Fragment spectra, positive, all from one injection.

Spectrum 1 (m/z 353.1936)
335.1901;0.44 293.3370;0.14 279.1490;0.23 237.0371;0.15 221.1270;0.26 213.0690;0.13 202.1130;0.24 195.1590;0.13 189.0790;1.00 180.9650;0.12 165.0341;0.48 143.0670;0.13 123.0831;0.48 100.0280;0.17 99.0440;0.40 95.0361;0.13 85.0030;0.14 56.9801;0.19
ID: Unknown. RT 10.3 min.

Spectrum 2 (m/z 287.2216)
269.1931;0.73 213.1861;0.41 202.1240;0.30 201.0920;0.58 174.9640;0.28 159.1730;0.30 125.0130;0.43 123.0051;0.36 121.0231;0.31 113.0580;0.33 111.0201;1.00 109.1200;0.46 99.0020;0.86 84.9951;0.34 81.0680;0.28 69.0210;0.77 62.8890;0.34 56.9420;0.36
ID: Best ion formula, uncertain: C16H31O4+. Some main peaks are unassigned, so the spectrum may be mixed. RT 10.3 min.

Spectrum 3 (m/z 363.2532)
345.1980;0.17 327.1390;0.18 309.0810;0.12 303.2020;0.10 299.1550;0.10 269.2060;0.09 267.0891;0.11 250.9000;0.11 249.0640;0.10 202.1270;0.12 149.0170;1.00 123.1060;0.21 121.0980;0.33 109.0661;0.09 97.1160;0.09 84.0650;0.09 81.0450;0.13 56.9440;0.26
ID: Best ion formula, uncertain: C22H35O4+. Some main peaks are unassigned, so the spectrum may be mixed. RT 10.3 min.

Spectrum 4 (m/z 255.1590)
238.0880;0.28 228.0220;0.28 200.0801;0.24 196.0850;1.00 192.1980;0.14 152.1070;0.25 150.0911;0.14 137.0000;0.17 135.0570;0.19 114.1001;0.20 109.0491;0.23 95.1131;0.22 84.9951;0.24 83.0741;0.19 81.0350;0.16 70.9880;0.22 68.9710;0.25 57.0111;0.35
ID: Ion formula C14H23O4+; adduct and structure open. This scan alone may not settle the call. Some main peaks are unassigned, so the spectrum may be mixed. RT 10.3 min.

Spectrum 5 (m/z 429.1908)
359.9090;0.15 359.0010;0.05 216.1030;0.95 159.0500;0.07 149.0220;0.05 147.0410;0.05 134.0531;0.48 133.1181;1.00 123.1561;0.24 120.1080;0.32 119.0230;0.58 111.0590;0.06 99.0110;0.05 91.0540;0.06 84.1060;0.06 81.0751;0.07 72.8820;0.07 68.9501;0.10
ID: Best ion formula, uncertain: C24H29O7+. This ion alone may not settle the call. Some main peaks are unassigned, so the spectrum may be mixed. RT 10.3 min.

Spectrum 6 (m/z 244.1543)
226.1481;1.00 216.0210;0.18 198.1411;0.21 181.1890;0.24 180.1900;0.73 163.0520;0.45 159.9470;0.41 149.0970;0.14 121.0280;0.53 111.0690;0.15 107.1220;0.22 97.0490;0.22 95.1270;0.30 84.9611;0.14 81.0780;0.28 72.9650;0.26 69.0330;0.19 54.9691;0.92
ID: Best ion formula, uncertain: C12H22NO4+. Some main peaks are unassigned, so the spectrum may be mixed. RT 10.3 min.

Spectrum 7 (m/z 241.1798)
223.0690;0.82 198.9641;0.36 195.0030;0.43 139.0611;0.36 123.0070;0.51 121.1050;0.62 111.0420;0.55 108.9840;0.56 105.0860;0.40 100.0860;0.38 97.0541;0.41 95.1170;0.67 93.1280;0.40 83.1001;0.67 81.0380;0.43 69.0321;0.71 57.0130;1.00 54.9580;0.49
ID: No confident match or formula. RT 10.3 min.

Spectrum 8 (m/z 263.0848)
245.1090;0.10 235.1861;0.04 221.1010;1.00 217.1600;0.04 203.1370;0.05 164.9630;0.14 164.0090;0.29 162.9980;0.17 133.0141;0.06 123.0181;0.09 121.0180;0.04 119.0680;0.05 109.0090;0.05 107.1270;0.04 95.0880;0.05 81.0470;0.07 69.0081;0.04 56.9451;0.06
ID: Ion formula C13H15N2O2S+; adduct and structure open. This scan alone may not settle the call. Some main peaks are unassigned, so the spectrum may be mixed. RT 10.3 min.

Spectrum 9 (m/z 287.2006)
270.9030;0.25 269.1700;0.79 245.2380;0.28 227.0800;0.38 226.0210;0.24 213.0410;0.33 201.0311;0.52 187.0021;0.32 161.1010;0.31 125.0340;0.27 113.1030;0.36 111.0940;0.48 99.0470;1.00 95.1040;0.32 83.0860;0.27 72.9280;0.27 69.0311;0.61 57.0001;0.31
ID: Best ion formula, uncertain: C19H27O2+. Some main peaks are unassigned, so the spectrum may be mixed. RT 10.3 min.

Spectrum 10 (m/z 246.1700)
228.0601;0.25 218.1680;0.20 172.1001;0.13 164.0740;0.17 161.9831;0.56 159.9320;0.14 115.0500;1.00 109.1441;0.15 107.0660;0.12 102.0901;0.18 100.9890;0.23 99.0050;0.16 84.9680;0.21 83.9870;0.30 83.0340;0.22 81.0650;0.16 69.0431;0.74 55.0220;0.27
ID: Best ion formula, uncertain: C12H24NO4+. Some main peaks are unassigned, so the spectrum may be mixed. RT 10.3 min.

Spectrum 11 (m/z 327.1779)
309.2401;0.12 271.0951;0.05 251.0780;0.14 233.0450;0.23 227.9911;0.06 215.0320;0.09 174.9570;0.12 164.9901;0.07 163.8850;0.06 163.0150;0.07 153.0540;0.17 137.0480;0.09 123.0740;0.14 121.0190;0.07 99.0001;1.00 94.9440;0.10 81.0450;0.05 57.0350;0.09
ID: Unknown. RT 10.3 min.

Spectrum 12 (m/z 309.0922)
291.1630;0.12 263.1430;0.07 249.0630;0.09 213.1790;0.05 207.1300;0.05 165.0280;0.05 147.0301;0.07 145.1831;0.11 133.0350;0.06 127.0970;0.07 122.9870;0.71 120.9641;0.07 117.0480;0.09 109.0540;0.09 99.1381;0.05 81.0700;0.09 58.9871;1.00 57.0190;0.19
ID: Not annotated. RT 10.3 min.

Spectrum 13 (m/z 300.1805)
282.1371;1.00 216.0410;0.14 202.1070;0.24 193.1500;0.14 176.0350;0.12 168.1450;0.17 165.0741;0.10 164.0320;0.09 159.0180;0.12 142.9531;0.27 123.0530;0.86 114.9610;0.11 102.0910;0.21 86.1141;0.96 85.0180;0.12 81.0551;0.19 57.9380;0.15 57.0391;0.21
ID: Best ion formula, uncertain: C15H26NO5+. This scan alone may not settle the call. Some main peaks are unassigned, so the spectrum may be mixed. RT 10.3 min.

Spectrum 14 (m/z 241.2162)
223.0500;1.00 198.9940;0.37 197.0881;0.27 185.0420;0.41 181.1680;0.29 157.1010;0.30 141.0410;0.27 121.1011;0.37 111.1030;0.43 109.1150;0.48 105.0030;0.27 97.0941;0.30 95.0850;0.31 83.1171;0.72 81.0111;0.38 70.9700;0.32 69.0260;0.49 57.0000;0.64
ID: Best ion formula, uncertain: C15H29O2+. Some main peaks are unassigned, so the spectrum may be mixed. RT 10.3 min.

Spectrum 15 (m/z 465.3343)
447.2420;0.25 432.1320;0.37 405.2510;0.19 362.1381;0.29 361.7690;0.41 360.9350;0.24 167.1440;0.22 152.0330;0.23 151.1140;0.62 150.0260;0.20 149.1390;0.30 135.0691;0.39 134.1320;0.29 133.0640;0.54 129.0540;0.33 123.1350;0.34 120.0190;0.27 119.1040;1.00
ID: No annotation. RT 10.3 min.

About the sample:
Organism: Homo sapiens
Acquired on: Orbitrap Eclipse
Sample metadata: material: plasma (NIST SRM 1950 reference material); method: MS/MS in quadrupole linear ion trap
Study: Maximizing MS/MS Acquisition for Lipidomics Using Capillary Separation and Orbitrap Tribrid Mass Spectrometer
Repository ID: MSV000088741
